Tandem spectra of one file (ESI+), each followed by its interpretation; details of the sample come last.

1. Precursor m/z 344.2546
	[72.0810,40] <C4H10N+>
	[86.0965,100] <C5H12N+>
	[89.0597,11]
	[132.1019,4]
	[133.0860,7]
	[181.0495,5] <C9H9O4+>
	[185.1649,75] <C10H21N2O+>
	[213.1597,29] <C11H21N2O2+>
	[231.1702,9] <C11H23N2O3+>
	[327.2015,3]
Tentatively Val-Leu-Ile, CCC(C)C(NC(=O)C(CC(C)C)NC(=O)C(N)C(C)C)C(=O)O or a related isomer (C17H33N3O4, [M+H]+). Class: Polypeptides. Confidence 0.52. Elutes at 2.1 min.
Possible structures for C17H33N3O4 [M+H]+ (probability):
6% Val-Ile-Ile, CCC(C)C(NC(=O)C(NC(=O)C(N)C(C)C)C(C)CC)C(=O)O
4% Val-Ile-Leu, CCC(C)C(NC(=O)C(N)C(C)C)C(=O)NC(CC(C)C)C(=O)O
3% Val-Leu-Ile, CCC(C)C(NC(=O)C(CC(C)C)NC(=O)C(N)C(C)C)C(=O)O
87% not listed

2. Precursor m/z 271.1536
	[97.0647,70] <C6H9O+>
	[99.0440,74] <C5H7O2+>
	[135.0805,70] <C9H11O+>
	[165.0699,49]
	[175.1117,44] <C12H15O+ loss of C2H8O4>
	[183.0806,50] <C13H11O+ loss of CH12O4>
	[193.1222,100] <C12H17O2+ loss of C2H6O3>
	[211.0754,63]
	[217.1225,60] <C14H17O2+ loss of 3 H2O>
	[235.1324,65] <C14H19O3+ loss of 2 H2O>
Ion formula probably C14H23O5+. A better scan would help confirm this. Confidence 0.80. Elutes at 2.1 min.

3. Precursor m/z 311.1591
	[71.0858,8] <C5H11+>
	[73.0287,20] <C3H5O2+>
	[89.0597,24] <C4H9O2+>
	[99.0805,7] <C6H11O+>
	[123.0553,15] <C6H7N2O+>
	[133.0860,12] <C6H13O3+>
	[251.1392,21] <C13H19N2O3+ loss of C2H4O2>
	[275.1377,5] <C15H19N2O3+ loss of 2 H2O>
	[293.1493,73] <C15H21N2O4+ loss of H2O>
	[311.1595,100] <C15H23N2O5+ precursor>
Ion formula probably C15H23N2O5+. A better scan would help confirm this. Confidence 0.70. Elutes at 2.1 min.

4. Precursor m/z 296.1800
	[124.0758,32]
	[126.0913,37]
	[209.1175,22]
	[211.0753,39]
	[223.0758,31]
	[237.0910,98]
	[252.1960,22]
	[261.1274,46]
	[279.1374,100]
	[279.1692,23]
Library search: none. No formula scored well. Low-mass fragments fit 126.0913 C7H12NO+, 124.0758 C7H10NO+. Elutes at 2.1 min.

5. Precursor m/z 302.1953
	[83.0492,24] <C5H7O+>
	[99.0440,40] <C5H7O2+>
	[115.0754,16] <C6H11O2+>
	[127.0753,100] <C7H11O2+>
	[167.1068,19] <C10H15O2+>
	[181.0496,39]
	[203.1431,21] <C14H19O+ loss of CH9NO4>
	[231.1381,23] <C15H19O2+ loss of H9NO3>
	[249.1485,19] <C15H21O3+ loss of 2 H2O + NH3>
	[267.1588,20] <C15H23O4+ loss of H2O + NH3>
Ion C15H28NO5+, likely [M+NH4]+ of C15H24O5; structure open. Confidence 0.74. Elutes at 2.1 min.

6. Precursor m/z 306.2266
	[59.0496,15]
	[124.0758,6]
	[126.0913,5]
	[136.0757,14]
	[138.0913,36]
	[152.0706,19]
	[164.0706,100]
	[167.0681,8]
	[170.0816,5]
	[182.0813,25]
Ion formula probably C15H32NO5+. A better scan would help confirm this. Elutes at 2.1 min.

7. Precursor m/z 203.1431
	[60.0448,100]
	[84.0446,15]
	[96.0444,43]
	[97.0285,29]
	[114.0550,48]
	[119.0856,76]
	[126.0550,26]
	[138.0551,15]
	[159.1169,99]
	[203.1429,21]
Ion formula probably C14H19O+. Much of the strong signal is not assigned to this ion. Elutes at 2.2 min.

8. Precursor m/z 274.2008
	[81.0700,49] <C6H9+>
	[86.0964,58] <C5H12N+>
	[95.0854,42] <C7H11+>
	[109.0648,42] <C7H9O+>
	[160.0607,51] <C6H10NO4+>
	[183.1017,57]
	[229.0858,100]
	[239.1279,46]
	[256.1537,73]
	[274.2015,42] <C14H28NO4+ precursor>
Ion formula probably C14H28NO4+. A better scan would help confirm this. Confidence 0.69. Elutes at 2.2 min.
Possible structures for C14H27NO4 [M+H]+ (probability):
6% O=C(O)CCCNC(=O)CCCCCCCCCO (in silico)
4% CCC1OC(COCCCC(N)=O)C(O)C(C)C1C
90% not listed

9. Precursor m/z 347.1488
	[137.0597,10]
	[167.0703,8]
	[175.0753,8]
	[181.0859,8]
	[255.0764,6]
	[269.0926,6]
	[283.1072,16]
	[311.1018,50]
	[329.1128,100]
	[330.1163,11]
The ion is C19H23O6+. A better scan would help confirm this. Much of the strong signal is not assigned to this ion. Elutes at 2.2 min.

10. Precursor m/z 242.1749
	[71.0495,33] <C4H7O+>
	[99.0440,65] <C5H7O2+>
	[109.0647,34] <C7H9O+>
	[123.0804,32] <C8H11O+>
	[161.0963,43] <C11H13O+ loss of C2H11NO2>
	[179.1070,57] <C11H15O2+ loss of C2H9NO>
	[183.1020,33] <C10H15O3+ loss of C3H9N>
	[197.1171,100] <C11H17O3+ loss of C2H7N>
	[207.1016,77]
	[225.1128,40]
Ion formula probably C13H24NO3+. Confidence 0.82. Elutes at 2.2 min.

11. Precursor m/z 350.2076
	[86.0965,100] <C5H12N+>
	[120.0808,72] <C8H10N+>
	[138.0916,10] <C8H12NO+>
	[157.1337,94] <C8H17N2O+>
	[166.0863,18] <C9H12NO2+>
	[185.1288,29] <C9H17N2O2+>
	[191.1185,14] <C11H15N2O+>
	[196.0970,25] <C10H14NO3+>
	[214.1073,15] <C10H16NO4+>
	[219.1140,9]
Ion C18H28N3O4+, likely [M+H]+ of C18H27N3O4; structure open. Class: Polypeptides. Confidence 0.96. Elutes at 2.2 min.
Possible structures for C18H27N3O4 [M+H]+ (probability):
8% Ala-Ile-Phe, CCC(C)C(NC(=O)C(C)N)C(=O)NC(Cc1ccccc1)C(=O)O
5% Leu-Ala-Phe, CC(C)CC(N)C(=O)NC(C)C(=O)NC(Cc1ccccc1)C(=O)O
87% not listed

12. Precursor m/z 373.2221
	[95.0855,17] <C7H11+>
	[109.1012,69] <C8H13+>
	[119.0856,38] <C9H11+>
	[121.1012,9] <C9H13+>
	[133.1012,16] <C10H13+>
	[135.1168,100] <C10H15+>
	[137.0961,12] <C9H13O+>
	[175.1482,53] <C13H19+>
	[193.1587,65] <C13H21O+>
	[211.1693,41] <C13H23O2+>
Ion C19H33O7+, likely [M+H]+ of C19H32O7; structure open. Class: Fatty Acyls. Confidence 0.98. Elutes at 2.2 min.
Possible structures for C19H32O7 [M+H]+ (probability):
12% CC1=CC(=O)CC(C)(C)C1CCC(C)OC1OC(CO)C(O)C(O)C1O
88% not listed

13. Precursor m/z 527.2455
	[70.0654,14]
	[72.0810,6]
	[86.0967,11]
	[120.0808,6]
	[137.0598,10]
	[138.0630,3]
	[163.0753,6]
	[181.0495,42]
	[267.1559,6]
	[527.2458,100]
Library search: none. No formula scored well. Low-mass fragments fit 120.0808 C8H10N+, 86.0967 C5H12N+, 72.0810 C4H10N+, 70.0654 C4H8N+. Often a marker: 86.0967 (leucine or isoleucine immonium), 70.0654 (proline immonium); isomers are possible. Elutes at 2.2 min.

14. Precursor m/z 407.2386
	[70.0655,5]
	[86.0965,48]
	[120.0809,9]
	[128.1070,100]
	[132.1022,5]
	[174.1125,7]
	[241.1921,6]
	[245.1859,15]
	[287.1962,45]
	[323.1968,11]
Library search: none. Ranked ion formulas (unconfirmed): C18H35N2O8+ 0.55. If C18H35N2O8+: fragment formulas: 323.1968 C17H27N2O4+, 287.1962 C14H27N2O4+, 245.1859 C12H25N2O3+, 241.1921 C13H25N2O2+, 174.1125 C8H16NO3+, 132.1022 C6H14NO2+, 128.1070 C7H14NO+, 120.0809 C8H10N+, 86.0965 C5H12N+, 70.0655 C4H8N+. Neutral losses: C6H10O5 to 245.1859. Elutes at 2.2 min.

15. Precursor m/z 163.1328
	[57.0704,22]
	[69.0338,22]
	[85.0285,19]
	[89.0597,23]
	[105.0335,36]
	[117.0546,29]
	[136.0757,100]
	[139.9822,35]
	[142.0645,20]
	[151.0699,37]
Ion formula probably C8H19O3+. Much of the strong signal is not assigned to this ion. Elutes at 2.2 min.

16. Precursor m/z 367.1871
	[152.0706,16] <C8H10NO2+>
	[166.0860,3]
	[168.1020,18] <C9H14NO2+>
	[194.0812,100] <C10H12NO3+>
	[195.0849,4]
	[212.0918,92] <C10H14NO4+>
	[213.0952,4]
	[257.1283,12] <C15H17N2O2+>
	[285.1227,3]
	[303.1329,4]
Ion formula probably C18H27N2O6+. Confidence 0.51. Elutes at 2.3 min.

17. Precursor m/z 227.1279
	[67.0546,15] <C5H7+>
	[97.1012,35] <C7H13+>
	[107.0855,16] <C8H11+>
	[109.1012,40] <C8H13+>
	[123.0804,20] <C8H11O+>
	[125.0961,60] <C8H13O+>
	[151.1118,26] <C10H15O+ loss of C2H4O3>
	[189.1121,27] <C9H17O4+ loss of C3H2>
	[209.1537,21]
	[227.1279,100] <C12H19O4+ precursor>
Ion C12H19O4+, likely [M+H]+ of C12H18O4; structure open. Confidence 0.75. Elutes at 2.3 min.

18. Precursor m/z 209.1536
	[71.0494,42] <C4H7O+>
	[87.0441,55] <C4H7O2+>
	[99.0440,45] <C5H7O2+>
	[121.1011,41] <C9H13+ loss of C4H8O2>
	[123.0804,77] <C8H11O+ loss of C5H10O>
	[124.0758,71]
	[133.1012,100] <C10H13+ loss of C3H8O2>
	[137.0961,42] <C9H13O+ loss of C4H8O>
	[149.0962,58] <C10H13O+ loss of C3H8O>
	[151.1118,71] <C10H15O+ loss of C3H6O>
Ion C13H21O2+, likely [M+H]+ of C13H20O2; structure open. Confidence 0.87. Elutes at 2.3 min.

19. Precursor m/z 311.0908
	[73.0287,62] <C3H5O2+>
	[89.0597,81]
	[107.0491,34] <C7H7O+>
	[133.0859,34]
	[237.0910,53] <C16H13O2+ loss of C2H2O3>
	[247.0751,100] <C17H11O2+ loss of CH2O2 + H2O>
	[249.0909,21] <C17H13O2+ loss of CH2O3>
	[265.0854,47] <C17H13O3+ loss of CH2O2>
	[293.0819,20] <C18H13O4+ loss of H2O>
	[311.0910,57] <C18H15O5+ precursor>
Ion C18H15O5+, likely [M+H]+ of C18H14O5; structure open. Confidence 0.84. Elutes at 2.3 min.

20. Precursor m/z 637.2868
	[140.0706,49] <C7H10NO2+>
	[148.0757,52] <C9H10NO+>
	[269.1287,12] <C16H17N2O2+>
	[287.1386,100] <C16H19N2O3+>
	[289.1539,17] <C16H21N2O3+>
	[299.1386,18] <C17H19N2O3+>
	[327.1336,83] <C18H19N2O4+>
	[353.1132,25] <C19H17N2O5+>
	[468.2126,32] <C25H30N3O6+>
	[494.1935,11] <C26H28N3O7+>
Ion C33H41N4O9+, likely [M+H]+ of C33H40N4O9; structure open. Class: Tetrapyrroles and derivatives. Confidence 0.88. Elutes at 2.3 min.

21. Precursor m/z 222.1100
	[56.9653,5]
	[73.0287,20] <C3H5O2+>
	[89.0598,10]
	[120.0809,100] <C8H10N+>
	[157.0172,4]
	[166.0864,36] <C9H12NO2+ loss of C3H4O>
	[175.0279,20]
	[176.0315,4]
	[176.1071,6] <C11H14NO+ loss of CH2O2>
	[193.0383,6]
Ion C12H16NO3+, likely [M+H]+ of C12H15NO3; structure open. Class: Carboxylic acids and derivatives. Confidence 0.88. Elutes at 2.3 min.

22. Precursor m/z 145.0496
	[69.0339,19] <C4H5O+ loss of C2H4O3>
	[71.0495,29] <C4H7O+ loss of C2H2O3>
	[84.9599,44]
	[85.0286,32] <C4H5O2+ loss of C2H4O2>
	[97.0285,27] <C5H5O2+ loss of CH4O2>
	[99.0442,100] <C5H7O2+ loss of CH2O2>
	[121.9663,17]
	[122.0194,79]
	[127.0391,32] <C6H7O3+ loss of H2O>
	[145.0498,27] <C6H9O4+ precursor>
Ion formula probably C6H9O4+. Confidence 0.88. Elutes at 2.4 min.

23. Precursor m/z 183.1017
	[95.0856,19] <C7H11+ loss of C3H4O3>
	[98.9843,24]
	[113.9638,47]
	[119.0856,22] <C9H11+ loss of CH2O2 + H2O>
	[123.0443,19] <C7H7O2+ loss of C3H8O>
	[123.0805,100] <C8H11O+ loss of C2H4O2>
	[131.9744,19]
	[136.0757,25]
	[164.0706,30]
	[165.0912,21] <C10H13O2+ loss of H2O>
Ion C10H15O3+, likely [M+H]+ of C10H14O3; structure open. Confidence 0.77. Elutes at 2.4 min.

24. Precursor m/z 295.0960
	[95.0855,7]
	[99.0441,8] <C5H7O2+>
	[107.0855,7]
	[125.0963,7]
	[135.0805,8]
	[221.0962,11] <C16H13O+ loss of C2H2O3>
	[231.0800,13] <C17H11O+ loss of CH2O2 + H2O>
	[249.0910,100] <C17H13O2+ loss of CH2O2>
	[250.0943,9]
	[295.0949,7] <C18H15O4+ precursor>
Ion C18H15O4+, likely [M+H]+ of C18H14O4; structure open. Confidence 0.84. Elutes at 2.4 min.

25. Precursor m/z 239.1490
	[73.0287,11] <C3H5O2+>
	[89.0598,100] <C4H9O2+>
	[125.0961,4] <C8H13O+>
	[133.0860,38] <C6H13O3+>
	[147.1168,4]
	[163.0756,4]
	[177.1122,4]
	[195.1228,9] <C8H19O5+ loss of C2H4O>
	[211.0755,12]
	[239.1493,6] <C10H23O6+ precursor>
[M+H]+ of C10H22O6, probably pentaethylene glycol, OCCOCCOCCOCCOCCO. Confidence 0.84. Elutes at 2.4 min.
Possible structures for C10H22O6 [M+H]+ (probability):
84% pentaethylene glycol, OCCOCCOCCOCCOCCO
16% not listed

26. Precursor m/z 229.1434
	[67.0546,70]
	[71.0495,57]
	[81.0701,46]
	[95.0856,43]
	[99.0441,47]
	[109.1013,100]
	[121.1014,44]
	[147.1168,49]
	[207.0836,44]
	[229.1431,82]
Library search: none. No formula scored well. Low-mass fragments fit 121.1014 C9H13+, 109.1013 C8H13+, 99.0441 C5H7O2+, 95.0856 C7H11+, 81.0701 C6H9+, 71.0495 C4H7O+, 67.0546 C5H7+. Elutes at 2.4 min.

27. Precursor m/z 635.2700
	[140.0706,4] <C7H10NO2+>
	[148.0757,4] <C9H10NO+>
	[242.1175,4]
	[245.1285,23] <C14H17N2O2+>
	[257.1286,7] <C15H17N2O2+>
	[287.1388,89] <C16H19N2O3+>
	[288.1420,7]
	[303.1337,7] <C16H19N2O4+>
	[305.1492,100] <C16H21N2O4+>
	[306.1525,7]
Ion formula probably C33H39N4O9+. Class: Tetrapyrroles and derivatives. Confidence 0.76. Elutes at 2.4 min.

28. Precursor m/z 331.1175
	[99.0443,12] <C5H7O2+>
	[107.0492,16] <C7H7O+>
	[149.0599,28] <C9H9O2+>
	[172.1333,17]
	[221.0965,21] <C16H13O+>
	[249.0911,33] <C17H13O2+ loss of CH6O4>
	[267.1014,75] <C17H15O3+ loss of CH2O2 + H2O>
	[277.0859,13] <C18H13O3+ loss of 3 H2O>
	[295.0961,100] <C18H15O4+ loss of 2 H2O>
	[331.1147,20] <C18H19O6+ precursor>
Ion C18H19O6+, likely [M+H]+ of C18H18O6; structure open. Confidence 0.76. Elutes at 2.4 min.

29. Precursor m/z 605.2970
	[265.1332,4] <C17H17N2O+>
	[326.1260,7]
	[341.1500,100] <C19H21N2O4+>
	[342.1539,11]
	[432.1920,6] <C25H26N3O4+>
	[433.1998,10]
	[434.2067,5] <C25H28N3O4+>
	[480.2122,6] <C26H30N3O6+>
	[481.2206,6]
	[573.2715,5] <C32H37N4O6+ loss of CH4O>
Ion C33H41N4O7+, likely [M+H]+ of C33H40N4O7; structure open. Confidence 0.90. Elutes at 2.5 min.

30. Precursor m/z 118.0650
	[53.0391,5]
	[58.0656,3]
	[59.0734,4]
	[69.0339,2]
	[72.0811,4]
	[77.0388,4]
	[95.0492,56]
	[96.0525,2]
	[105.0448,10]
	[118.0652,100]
Ion formula probably C8H8N+. Elutes at 2.5 min.

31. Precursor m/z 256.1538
	[87.0442,13] <C4H7O2+>
	[89.0598,100] <C4H9O2+>
	[99.0441,13] <C5H7O2+>
	[105.0336,60] <C7H5O+>
	[106.0369,14]
	[133.0861,62] <C6H13O3+>
	[149.0600,42]
	[179.1066,14] <C11H15O2+ loss of C2H7NO2>
	[239.1275,13] <C13H19O4+ loss of NH3>
	[239.1493,50]
Ion C13H22NO4+, likely [M+NH4]+ of C13H18O4; structure open. A better scan would help confirm this. Confidence 0.92. Elutes at 2.5 min.

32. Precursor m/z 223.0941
	[73.0287,100] <C3H5O2+>
	[89.0598,53] <C4H9O2+>
	[95.0492,9] <C6H7O+>
	[105.0336,45] <C7H5O+>
	[133.0860,17] <C6H13O3+ loss of C4H3NaO>
	[149.0599,9] <C9H9O2+ loss of CH7NaO2>
	[163.1117,9]
	[164.0703,8]
	[195.1226,8]
	[223.0944,69] <C10H16NaO4+ precursor>
Ion C10H16NaO4+, likely [M+Na]+ of C10H16O4; structure open. Confidence 0.77. Elutes at 2.5 min.

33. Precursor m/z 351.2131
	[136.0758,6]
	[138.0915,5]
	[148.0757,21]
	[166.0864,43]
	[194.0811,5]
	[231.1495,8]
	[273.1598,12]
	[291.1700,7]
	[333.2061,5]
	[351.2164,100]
Ion formula probably C18H32NaO5+. This ion alone may not settle the call. Elutes at 2.5 min.

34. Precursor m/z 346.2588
	[99.0441,100] <C5H7O2+>
	[107.0856,70] <C8H11+>
	[125.0961,68] <C8H13O+>
	[127.0754,68] <C7H11O2+>
	[153.0910,64] <C9H13O2+>
	[211.1329,62]
	[244.0508,78]
	[275.2005,52] <C18H27O2+ loss of H9NO3>
	[293.1748,46]
	[293.2105,62] <C18H29O3+ loss of 2 H2O + NH3>
Ion formula probably C18H36NO5+. Confidence 0.88. Elutes at 2.5 min.

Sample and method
Source given for the study: environmental samples
Mass spectrometer: Q Exactive
Preparation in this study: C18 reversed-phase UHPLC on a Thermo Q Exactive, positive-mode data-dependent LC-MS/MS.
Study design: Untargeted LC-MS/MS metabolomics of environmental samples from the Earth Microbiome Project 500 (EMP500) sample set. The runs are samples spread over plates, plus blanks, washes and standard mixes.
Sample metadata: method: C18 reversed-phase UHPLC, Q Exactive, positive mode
Data set: EMP 500 Metabolomics
Accession: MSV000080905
